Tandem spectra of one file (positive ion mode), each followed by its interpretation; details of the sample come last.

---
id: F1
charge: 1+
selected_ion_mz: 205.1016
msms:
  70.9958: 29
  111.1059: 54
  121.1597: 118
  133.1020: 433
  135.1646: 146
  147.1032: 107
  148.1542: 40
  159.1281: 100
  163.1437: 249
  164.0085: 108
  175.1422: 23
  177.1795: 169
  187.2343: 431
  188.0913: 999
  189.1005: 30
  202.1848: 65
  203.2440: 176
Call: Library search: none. Formula: undetermined. Retention 5.1 min.

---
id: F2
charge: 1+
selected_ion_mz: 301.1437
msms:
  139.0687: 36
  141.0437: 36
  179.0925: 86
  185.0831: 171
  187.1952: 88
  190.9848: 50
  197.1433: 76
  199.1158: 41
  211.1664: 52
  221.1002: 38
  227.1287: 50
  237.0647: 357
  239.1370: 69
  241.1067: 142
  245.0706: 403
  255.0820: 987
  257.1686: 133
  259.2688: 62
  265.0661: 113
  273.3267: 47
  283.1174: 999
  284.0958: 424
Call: The ion is C18H21O4+. A better scan would help confirm this. Much of the strong signal is not assigned to this ion. Retention 6.3 min.

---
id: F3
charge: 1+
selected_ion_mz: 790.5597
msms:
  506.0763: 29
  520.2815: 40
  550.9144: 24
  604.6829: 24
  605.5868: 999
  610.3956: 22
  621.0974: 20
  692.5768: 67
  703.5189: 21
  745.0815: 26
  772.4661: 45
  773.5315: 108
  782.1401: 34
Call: Tentative composition C42H81NO10P+. Confidence 0.57. Retention 7.1 min.
Fragment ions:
773.5315: C42H78O10P+ loss of NH3
605.5868: C40H77O3+

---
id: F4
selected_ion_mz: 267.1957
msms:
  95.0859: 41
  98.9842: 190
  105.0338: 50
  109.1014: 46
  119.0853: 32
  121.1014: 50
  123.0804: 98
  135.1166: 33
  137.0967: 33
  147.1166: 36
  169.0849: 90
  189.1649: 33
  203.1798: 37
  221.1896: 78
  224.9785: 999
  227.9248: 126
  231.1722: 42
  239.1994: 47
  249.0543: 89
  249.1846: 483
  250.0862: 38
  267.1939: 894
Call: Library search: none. Formula: undetermined. Precursor loses H2O to 249.1846. By mass alone: 123.0804 C8H11O+. Retention 4.8 min.

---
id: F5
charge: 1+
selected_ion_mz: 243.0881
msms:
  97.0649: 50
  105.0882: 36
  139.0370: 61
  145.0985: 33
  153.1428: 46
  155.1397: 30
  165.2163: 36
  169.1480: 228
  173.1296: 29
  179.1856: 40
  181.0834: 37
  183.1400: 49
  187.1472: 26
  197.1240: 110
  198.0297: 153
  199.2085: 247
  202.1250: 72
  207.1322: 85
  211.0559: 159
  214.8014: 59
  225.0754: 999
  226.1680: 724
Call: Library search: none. Formula: undetermined. Precursor loses C2H7N to 198.0297. By mass alone: 97.0649 C6H9O+. Retention 4.0 min.

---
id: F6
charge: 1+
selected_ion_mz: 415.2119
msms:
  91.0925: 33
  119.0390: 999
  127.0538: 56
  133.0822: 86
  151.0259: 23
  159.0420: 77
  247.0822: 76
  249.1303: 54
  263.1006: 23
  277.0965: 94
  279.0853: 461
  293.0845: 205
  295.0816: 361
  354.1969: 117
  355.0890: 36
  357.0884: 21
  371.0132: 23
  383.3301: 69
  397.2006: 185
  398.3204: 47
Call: Tentative composition C24H31O6+. Much of the strong signal is not assigned to this ion. Retention 7.6 min.

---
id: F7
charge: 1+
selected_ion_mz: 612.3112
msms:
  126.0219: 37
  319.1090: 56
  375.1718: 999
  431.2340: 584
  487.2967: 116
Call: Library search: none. Candidate ion formulas, none certain: C33H46N3O6S+ 0.13. Retention 2.9 min.

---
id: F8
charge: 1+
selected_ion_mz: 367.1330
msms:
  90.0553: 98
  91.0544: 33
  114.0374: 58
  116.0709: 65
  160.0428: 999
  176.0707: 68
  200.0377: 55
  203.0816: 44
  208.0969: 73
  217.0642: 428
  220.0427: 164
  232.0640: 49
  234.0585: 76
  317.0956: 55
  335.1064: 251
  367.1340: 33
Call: [M+H]+ of C17H22N2O5S, probably COC(=O)C(NC(=O)Cc1ccccc1)C1NC(C(=O)O)C(C)(C)S1. Class: Carboxylic acids and derivatives. Confidence 0.72. Retention 3.0 min.
Chance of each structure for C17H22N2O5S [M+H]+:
COC(=O)C(NC(=O)Cc1ccccc1)C1NC(C(=O)O)C(C)(C)S1 (0.72)
other (0.28)
Fragment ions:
367.1340: C17H23N2O5S+ precursor
335.1064: C16H19N2O4S+ loss of CH4O
317.0956: C16H17N2O3S+ loss of CH6O2
234.0585: C12H12NO2S+
232.0640: C9H14NO4S+ from *C(C(=O)OC)C1NC(C(=O)O)C(C)(C)S1
220.0427: C11H10NO2S+
208.0969: C11H14NO3+ from *C(NC(=O)Cc1ccccc1)C(=O)OC
203.0816: C11H11N2O2+
200.0377: C8H10NO3S+
176.0707: C10H10NO2+
160.0428: C6H10NO2S+ from *C1NC(C(=O)O)C(C)(C)S1
116.0709: C5H10NO2+
114.0374: C5H8NS+
90.0553: C3H8NO2+

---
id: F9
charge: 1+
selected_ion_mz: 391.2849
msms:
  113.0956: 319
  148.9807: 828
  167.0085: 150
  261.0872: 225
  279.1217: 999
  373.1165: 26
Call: Tentative composition C24H39O4+. Much of the strong signal is not assigned to this ion. Retention 4.1 min.

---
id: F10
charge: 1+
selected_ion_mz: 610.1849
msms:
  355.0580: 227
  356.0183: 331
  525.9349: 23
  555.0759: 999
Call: Likely siloxane background ion. A better scan would help confirm this. Confidence 0.93. Retention 7.4 min.

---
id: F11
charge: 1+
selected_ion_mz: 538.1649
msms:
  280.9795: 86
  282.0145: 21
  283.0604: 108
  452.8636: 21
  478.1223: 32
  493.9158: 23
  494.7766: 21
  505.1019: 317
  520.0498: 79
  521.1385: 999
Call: Tentative composition C29H29ClNO7+. Confidence 0.56. Retention 1.9 min.
Fragment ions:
521.1385: C29H26ClO7+ loss of NH3
283.0604: C16H11O5+

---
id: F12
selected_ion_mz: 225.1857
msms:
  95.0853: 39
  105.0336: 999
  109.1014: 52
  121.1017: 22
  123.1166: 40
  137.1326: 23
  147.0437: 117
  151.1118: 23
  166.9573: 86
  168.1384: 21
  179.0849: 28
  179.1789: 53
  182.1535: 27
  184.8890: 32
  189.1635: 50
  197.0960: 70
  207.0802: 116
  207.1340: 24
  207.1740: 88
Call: Tentative composition C14H25O2+. Retention 6.9 min.

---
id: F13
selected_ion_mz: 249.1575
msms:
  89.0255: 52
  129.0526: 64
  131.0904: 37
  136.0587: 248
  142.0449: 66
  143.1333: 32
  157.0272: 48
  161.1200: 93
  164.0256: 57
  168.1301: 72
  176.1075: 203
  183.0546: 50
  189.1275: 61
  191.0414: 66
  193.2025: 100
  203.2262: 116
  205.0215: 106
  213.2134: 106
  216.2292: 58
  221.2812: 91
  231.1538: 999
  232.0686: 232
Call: The ion is C12H22N2NaO2+. A better scan would help confirm this. Much of the strong signal is not assigned to this ion. Retention 3.8 min.

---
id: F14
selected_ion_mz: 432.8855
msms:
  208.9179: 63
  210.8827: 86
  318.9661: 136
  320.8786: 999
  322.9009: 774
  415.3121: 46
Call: Likely inorganic or metal-containing ion. Confidence 0.80. Retention 2.2 min.

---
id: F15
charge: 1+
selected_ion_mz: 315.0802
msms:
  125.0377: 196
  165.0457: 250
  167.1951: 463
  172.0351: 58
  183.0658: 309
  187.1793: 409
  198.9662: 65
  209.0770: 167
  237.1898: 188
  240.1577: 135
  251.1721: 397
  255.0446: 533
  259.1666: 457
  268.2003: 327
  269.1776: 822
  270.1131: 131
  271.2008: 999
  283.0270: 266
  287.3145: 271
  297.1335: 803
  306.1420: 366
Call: The ion is C10H16N2NaO8+. Another ion of the same compound would help confirm this. Retention 2.6 min.

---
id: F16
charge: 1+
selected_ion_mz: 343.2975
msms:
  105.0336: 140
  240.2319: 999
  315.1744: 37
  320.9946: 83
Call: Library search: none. Candidate ion formulas, none certain: C19H39N2O3+ 0.11. Retention 7.7 min.

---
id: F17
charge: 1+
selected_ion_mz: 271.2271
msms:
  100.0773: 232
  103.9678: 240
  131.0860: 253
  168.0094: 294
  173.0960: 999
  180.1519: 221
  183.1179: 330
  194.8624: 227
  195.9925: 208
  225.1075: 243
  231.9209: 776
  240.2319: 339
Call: Tentative composition C16H31O3+. Another ion of the same compound would help confirm this. Retention 8.5 min.

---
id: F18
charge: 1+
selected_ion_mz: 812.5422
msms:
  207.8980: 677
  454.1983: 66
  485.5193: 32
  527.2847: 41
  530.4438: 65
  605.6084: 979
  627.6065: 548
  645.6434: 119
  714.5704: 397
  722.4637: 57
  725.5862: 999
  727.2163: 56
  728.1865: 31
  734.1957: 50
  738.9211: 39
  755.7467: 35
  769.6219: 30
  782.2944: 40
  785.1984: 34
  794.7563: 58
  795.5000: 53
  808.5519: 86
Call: Tentative composition C42H80NNaO10P+. Retention 5.4 min.

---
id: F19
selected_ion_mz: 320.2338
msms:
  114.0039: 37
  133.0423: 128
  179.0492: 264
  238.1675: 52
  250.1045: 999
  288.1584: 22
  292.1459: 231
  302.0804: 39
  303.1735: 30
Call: Tentative composition C18H30N3O2+. A better scan would help confirm this. Much of the strong signal is not assigned to this ion. Retention 4.7 min.

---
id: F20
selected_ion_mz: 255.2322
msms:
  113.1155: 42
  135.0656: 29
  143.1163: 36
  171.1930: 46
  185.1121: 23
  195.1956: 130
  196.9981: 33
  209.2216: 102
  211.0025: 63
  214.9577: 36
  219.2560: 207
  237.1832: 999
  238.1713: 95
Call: Tentative composition C16H31O2+. Much of the strong signal is not assigned to this ion. Retention 2.0 min.

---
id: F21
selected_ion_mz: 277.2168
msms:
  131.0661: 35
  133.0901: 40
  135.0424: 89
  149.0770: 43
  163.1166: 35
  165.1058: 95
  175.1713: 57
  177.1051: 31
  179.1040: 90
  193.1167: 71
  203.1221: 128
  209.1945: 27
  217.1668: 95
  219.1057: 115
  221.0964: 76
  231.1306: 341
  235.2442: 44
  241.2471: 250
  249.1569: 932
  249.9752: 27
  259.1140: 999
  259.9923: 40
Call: The ion is C18H29O2+. A better scan would help confirm this. Much of the strong signal is not assigned to this ion. Retention 7.4 min.

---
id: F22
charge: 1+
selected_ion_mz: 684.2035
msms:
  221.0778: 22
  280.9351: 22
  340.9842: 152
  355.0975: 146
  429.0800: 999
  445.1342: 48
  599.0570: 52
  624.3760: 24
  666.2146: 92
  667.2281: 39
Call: Likely siloxane background ion. A better scan would help confirm this. Confidence 0.93. Retention 5.4 min.

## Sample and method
Species: Homo sapiens
Mass spectrometer: LTQ Orbitrap Velos
This injection: strain: Calu-3; method: lipidomics LC-MS/MS, positive mode, C18 column, LTQ Orbitrap Velos; treatment: mock infection; extract: MPLEx chloroform/methanol, organic phase (lipids); material: cultured lung cells, lipid extract; time: 0 h
Title: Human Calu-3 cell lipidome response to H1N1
